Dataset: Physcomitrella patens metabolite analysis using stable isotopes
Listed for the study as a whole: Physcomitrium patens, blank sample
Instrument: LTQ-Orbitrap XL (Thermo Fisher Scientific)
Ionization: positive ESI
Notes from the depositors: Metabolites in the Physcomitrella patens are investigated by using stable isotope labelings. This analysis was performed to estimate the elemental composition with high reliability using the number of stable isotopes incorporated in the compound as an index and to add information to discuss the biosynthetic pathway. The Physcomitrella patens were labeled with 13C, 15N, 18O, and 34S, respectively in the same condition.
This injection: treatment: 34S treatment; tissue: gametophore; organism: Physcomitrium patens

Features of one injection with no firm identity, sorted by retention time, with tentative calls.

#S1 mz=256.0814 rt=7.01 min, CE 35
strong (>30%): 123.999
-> Composition C11H14NO6+; not identified further. A better scan would help confirm this.

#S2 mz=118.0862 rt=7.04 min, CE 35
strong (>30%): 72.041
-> Tentative composition C5H12NO2+. A better scan would help confirm this. Some main peaks are unassigned, so the spectrum may be mixed.

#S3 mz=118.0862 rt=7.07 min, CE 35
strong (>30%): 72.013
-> Tentative composition C5H12NO2+. A better scan would help confirm this. Some main peaks are unassigned, so the spectrum may be mixed.
